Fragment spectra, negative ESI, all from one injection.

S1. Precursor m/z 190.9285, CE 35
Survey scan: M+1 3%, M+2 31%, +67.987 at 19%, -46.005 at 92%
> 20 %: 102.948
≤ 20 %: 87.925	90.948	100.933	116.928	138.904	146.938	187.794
Reads as inorganic or metal-containing ion. Retention 12.5 min.

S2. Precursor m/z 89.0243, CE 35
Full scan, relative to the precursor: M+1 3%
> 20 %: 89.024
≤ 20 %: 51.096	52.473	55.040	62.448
Ion formula C3H5O3-; adduct and structure open. A better scan would help confirm this. Retention 12.3 min.

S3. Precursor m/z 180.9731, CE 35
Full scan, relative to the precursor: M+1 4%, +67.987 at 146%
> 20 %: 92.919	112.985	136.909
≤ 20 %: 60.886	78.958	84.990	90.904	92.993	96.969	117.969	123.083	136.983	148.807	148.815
Ion formula C3HF3NaO4-; adduct and structure open. Another ion of the same compound would help confirm this. Much of the strong signal is not assigned to this ion. Retention 12.3 min.

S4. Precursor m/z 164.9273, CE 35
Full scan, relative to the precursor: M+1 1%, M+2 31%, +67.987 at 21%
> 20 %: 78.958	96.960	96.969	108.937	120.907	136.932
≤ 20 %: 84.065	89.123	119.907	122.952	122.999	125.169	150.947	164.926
Reads as inorganic or metal-containing ion. Retention 12.4 min.

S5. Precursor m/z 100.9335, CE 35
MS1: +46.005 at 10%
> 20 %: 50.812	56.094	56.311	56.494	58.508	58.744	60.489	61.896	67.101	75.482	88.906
Reads as inorganic or metal-containing ion. A better scan would help confirm this. Retention 12.3 min.

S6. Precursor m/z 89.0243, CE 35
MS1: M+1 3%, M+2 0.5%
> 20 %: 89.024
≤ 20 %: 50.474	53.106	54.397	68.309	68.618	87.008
Ion formula C3H5O3-; adduct and structure open. A better scan would help confirm this. Retention 12.4 min.

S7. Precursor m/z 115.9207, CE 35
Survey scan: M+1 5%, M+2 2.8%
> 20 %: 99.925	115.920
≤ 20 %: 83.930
Reads as inorganic or metal-containing ion. A better scan would help confirm this. Retention 12.3 min.

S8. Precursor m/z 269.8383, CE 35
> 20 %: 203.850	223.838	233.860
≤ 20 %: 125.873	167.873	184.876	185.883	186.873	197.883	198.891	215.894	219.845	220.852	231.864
Reads as inorganic or metal-containing ion. Retention 12.4 min.

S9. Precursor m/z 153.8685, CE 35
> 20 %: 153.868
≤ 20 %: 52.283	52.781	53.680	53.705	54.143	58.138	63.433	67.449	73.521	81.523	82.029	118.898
Reads as inorganic or metal-containing ion. A better scan would help confirm this. Retention 12.3 min.

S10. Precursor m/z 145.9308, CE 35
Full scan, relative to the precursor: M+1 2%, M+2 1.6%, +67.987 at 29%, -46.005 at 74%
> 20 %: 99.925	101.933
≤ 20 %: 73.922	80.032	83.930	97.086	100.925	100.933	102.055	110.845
Reads as inorganic or metal-containing ion. Retention 12.4 min.

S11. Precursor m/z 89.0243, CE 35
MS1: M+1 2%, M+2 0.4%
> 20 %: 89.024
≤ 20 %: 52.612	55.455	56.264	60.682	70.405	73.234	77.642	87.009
Ion formula C3H5O3-; adduct and structure open. A better scan would help confirm this. Retention 12.3 min.

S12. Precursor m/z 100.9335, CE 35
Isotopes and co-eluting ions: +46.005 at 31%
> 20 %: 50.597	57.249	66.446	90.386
Reads as inorganic or metal-containing ion. A better scan would help confirm this. Retention 12.5 min.

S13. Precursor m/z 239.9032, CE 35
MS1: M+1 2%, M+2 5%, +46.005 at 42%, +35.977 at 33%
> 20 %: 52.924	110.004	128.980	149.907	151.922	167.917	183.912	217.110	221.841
Reads as inorganic or metal-containing ion. Retention 12.5 min.

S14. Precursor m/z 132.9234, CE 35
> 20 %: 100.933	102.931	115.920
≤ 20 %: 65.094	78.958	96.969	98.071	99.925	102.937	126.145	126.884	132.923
Reads as inorganic or metal-containing ion. The spectrum may be mixed. Retention 12.5 min.

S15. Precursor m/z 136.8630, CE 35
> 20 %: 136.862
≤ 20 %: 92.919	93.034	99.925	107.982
Reads as inorganic or metal-containing ion. A better scan would help confirm this. The spectrum may be mixed. Retention 12.5 min.

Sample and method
Source: Homo sapiens
Acquired on: Thermo Fusion Tribrid Orbitrap
Preparation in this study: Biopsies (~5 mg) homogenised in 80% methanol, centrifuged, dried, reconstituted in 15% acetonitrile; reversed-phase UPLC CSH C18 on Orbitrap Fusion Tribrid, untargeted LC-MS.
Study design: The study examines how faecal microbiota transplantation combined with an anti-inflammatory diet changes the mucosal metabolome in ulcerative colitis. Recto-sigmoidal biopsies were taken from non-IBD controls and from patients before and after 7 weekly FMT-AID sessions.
Treatment: none (non-IBD control)
Material: colon biopsy
Clinical group: non-IBD control
Sample metadata: chromatography: Reversed phase; ACQUITY UPLC CSH C18 (100 x 1 mm, 1.7 um)
Dataset: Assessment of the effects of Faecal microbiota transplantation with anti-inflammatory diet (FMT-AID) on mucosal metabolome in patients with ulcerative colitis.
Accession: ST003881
